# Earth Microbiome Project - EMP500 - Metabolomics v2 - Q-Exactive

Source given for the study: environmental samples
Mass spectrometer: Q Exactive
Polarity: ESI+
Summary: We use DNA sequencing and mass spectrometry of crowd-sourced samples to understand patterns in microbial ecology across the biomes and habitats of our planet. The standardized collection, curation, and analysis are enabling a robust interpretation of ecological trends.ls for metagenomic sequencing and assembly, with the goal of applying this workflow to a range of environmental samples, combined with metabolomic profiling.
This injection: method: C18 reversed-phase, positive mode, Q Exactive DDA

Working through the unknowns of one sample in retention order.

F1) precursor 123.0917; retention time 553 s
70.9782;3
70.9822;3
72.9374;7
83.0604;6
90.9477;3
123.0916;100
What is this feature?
The ion is C7H11N2+. This scan alone may not settle the call.

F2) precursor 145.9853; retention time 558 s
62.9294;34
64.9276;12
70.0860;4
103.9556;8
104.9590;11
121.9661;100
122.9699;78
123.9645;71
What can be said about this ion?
Likely inorganic or metal-containing ion. Estimated probability 0.80.

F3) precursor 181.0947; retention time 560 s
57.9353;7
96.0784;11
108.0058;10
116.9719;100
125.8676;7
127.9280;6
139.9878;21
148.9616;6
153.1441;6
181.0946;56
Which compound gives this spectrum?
Ion formula probably C7H14N2NaO2+. Some main peaks are unassigned, so the spectrum may be mixed.

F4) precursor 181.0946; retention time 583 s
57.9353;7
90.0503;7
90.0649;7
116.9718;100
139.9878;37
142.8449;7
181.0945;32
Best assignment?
The ion is C7H14N2NaO2+. This scan alone may not settle the call. Some main peaks are unassigned, so the spectrum may be mixed.

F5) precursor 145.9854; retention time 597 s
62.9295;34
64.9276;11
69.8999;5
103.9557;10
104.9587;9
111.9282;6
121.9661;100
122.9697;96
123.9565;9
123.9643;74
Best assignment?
Likely inorganic or metal-containing ion. Estimated probability 0.80.

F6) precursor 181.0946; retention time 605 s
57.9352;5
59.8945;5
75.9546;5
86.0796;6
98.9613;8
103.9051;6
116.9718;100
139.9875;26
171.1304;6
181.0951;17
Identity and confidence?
The ion is C7H14N2NaO2+. This scan alone may not settle the call. Some main peaks are unassigned, so the spectrum may be mixed.

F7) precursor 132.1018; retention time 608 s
60.0813;35 <C3H10N+ loss of C3H4O2>
62.9295;42
73.0286;100 <C3H5O2+ loss of C3H9N>
90.9766;16
103.0715;5
121.9661;48
132.1018;55 <C6H14NO2+ (precursor)>
Identity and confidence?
Ion C6H14NO2+, likely [M]+ of C6H14NO2; structure open. Likely class: Organonitrogen compounds. Estimated probability 0.80.
Chance of each structure: 2-formyloxyethyl(trimethyl)azanium, C[N+](C)(C)CCOC=O as [M]+: 26%; Beta-alanine betaine, C[N+](C)(C)CCC(=O)[O-] as [M+H]+: 11%; not listed: 63%

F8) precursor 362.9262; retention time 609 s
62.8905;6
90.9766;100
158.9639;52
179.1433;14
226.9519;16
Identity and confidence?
Likely inorganic or metal-containing ion. Estimated probability 0.80.

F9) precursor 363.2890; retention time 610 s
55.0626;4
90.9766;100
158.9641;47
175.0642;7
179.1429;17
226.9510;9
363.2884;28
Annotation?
The ion is C23H39O3+. This scan alone may not settle the call. Some main peaks are unassigned, so the spectrum may be mixed.

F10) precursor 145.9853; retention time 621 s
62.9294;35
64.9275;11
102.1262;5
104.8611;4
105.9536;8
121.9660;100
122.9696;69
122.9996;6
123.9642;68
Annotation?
Likely inorganic or metal-containing ion. Estimated probability 0.80.

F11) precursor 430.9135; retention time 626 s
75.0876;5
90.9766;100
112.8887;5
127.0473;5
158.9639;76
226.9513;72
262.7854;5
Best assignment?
Likely salt cluster ion: C6H6O12Na7+. Estimated probability 0.84.

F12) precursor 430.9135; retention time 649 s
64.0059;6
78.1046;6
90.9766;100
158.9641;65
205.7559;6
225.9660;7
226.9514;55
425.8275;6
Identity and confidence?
Likely salt cluster ion: C6H6O12Na7+. Estimated probability 0.84.

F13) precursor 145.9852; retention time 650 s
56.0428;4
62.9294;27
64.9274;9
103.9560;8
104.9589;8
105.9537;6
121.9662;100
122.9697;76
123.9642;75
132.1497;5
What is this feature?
Likely inorganic or metal-containing ion. Estimated probability 0.80.

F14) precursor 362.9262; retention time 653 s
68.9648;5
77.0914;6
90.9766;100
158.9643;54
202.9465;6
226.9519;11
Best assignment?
Likely salt cluster ion: C5H5O10Na6+. Estimated probability 0.94.

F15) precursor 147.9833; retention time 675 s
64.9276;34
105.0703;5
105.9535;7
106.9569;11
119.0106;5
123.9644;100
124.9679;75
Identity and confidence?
Likely inorganic or metal-containing ion. Estimated probability 0.80.

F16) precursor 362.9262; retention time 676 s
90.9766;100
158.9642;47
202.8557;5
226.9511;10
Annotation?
Likely salt cluster ion: C5H5O10Na6+. Estimated probability 0.94.

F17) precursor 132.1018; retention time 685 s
60.0811;30 <C3H10N+ loss of C3H4O2>
60.9143;3
62.9294;55
73.0286;100 <C3H5O2+ loss of C3H9N>
90.9766;7
103.9557;4
121.9660;50
132.1018;58 <C6H14NO2+ (precursor)>
Best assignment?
Ion C6H14NO2+, likely [M]+ of C6H14NO2; structure open. Likely class: Organonitrogen compounds. Estimated probability 0.80.
Chance of each structure: 2-formyloxyethyl(trimethyl)azanium, C[N+](C)(C)CCOC=O as [M]+: 32%; Beta-alanine betaine, C[N+](C)(C)CCC(=O)[O-] as [M+H]+: 11%; not listed: 57%

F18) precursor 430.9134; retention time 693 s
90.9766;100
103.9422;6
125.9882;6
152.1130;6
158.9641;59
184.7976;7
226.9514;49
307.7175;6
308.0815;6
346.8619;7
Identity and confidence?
Likely salt cluster ion: C6H6O12Na7+. Estimated probability 0.84.

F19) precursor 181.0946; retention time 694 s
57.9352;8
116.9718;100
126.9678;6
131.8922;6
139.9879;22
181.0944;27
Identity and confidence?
The ion is C7H14N2NaO2+. This scan alone may not settle the call. Some main peaks are unassigned, so the spectrum may be mixed.
